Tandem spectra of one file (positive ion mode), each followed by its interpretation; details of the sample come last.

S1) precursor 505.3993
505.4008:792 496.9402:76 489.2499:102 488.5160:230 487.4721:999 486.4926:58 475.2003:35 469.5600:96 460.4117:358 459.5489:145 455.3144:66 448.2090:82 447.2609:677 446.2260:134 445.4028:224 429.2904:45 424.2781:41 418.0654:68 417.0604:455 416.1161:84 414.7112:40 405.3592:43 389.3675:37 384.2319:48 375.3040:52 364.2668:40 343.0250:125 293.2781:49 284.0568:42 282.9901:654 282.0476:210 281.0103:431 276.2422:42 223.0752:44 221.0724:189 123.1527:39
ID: Best ion formula, uncertain: C30H53N2O4+. A better scan would help confirm this. Some main peaks are unassigned, so the spectrum may be mixed. Retention time: 59.6 min.

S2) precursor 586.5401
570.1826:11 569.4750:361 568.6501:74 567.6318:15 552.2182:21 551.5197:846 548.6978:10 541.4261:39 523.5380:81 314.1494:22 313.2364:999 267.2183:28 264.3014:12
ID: Best ion formula, uncertain: C35H72NO5+. A better scan would help confirm this. Some main peaks are unassigned, so the spectrum may be mixed. Retention time: 59.7 min.

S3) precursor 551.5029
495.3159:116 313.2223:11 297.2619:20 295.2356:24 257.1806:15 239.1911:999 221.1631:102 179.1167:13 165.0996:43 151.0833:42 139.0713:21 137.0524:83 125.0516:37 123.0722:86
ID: Composition C35H67O4+; not identified further. A better scan would help confirm this. Retention time: 59.7 min.

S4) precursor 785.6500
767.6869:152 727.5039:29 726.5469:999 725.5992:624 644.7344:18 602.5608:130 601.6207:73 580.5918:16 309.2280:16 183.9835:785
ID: Best ion formula, uncertain: C45H90N2O6P+. A better scan would help confirm this. Some main peaks are unassigned, so the spectrum may be mixed. Retention time: 59.7 min.

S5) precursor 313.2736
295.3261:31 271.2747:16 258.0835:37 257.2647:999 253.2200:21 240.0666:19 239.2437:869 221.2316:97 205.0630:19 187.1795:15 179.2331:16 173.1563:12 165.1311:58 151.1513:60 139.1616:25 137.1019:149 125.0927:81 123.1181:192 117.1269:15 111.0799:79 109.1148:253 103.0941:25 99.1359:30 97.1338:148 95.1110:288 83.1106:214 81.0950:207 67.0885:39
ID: Composition C19H37O3+; not identified further. A better scan would help confirm this. Some main peaks are unassigned, so the spectrum may be mixed. Retention time: 59.7 min.

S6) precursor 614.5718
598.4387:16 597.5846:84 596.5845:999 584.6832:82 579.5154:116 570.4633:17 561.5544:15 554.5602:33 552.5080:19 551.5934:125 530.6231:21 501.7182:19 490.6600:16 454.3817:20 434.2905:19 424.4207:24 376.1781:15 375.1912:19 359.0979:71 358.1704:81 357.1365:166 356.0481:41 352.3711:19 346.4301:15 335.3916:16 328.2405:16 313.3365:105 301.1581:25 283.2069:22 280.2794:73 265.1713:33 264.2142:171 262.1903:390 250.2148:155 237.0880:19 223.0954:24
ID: Best ion formula, uncertain: C37H76NO5+. A better scan would help confirm this. Some main peaks are unassigned, so the spectrum may be mixed. Retention time: 59.8 min.

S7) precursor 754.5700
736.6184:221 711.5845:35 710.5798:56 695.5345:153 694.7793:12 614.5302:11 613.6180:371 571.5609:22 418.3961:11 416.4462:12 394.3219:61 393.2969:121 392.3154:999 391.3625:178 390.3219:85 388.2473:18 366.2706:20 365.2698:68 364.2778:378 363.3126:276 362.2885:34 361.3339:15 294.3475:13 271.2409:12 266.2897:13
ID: Composition C43H81NO7P+; not identified further. Class: Glycerophospholipids. A better scan would help confirm this. Retention time: 59.8 min.
Annotated peaks: 613.6180 C42H79NO+•; 392.3154 C24H42NO3+; 365.2698 C22H37O4+

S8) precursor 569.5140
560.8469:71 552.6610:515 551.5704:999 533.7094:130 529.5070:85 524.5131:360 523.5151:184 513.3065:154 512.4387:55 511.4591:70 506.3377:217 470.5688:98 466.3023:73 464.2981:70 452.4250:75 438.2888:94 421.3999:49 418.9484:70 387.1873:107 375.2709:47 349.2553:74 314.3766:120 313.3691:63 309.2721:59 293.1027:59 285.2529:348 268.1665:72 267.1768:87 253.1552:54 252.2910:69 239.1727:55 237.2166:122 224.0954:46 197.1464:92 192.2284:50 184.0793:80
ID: Best ion formula, uncertain: C35H69O5+. A better scan would help confirm this. Some main peaks are unassigned, so the spectrum may be mixed. Retention time: 59.8 min.

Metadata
Organism or sample type: Mus musculus
Instrument: LTQ Orbitrap Velos
Preparation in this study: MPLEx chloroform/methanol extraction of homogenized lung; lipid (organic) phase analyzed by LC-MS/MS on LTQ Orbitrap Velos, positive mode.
Time: 4 days
Material: lung
Method: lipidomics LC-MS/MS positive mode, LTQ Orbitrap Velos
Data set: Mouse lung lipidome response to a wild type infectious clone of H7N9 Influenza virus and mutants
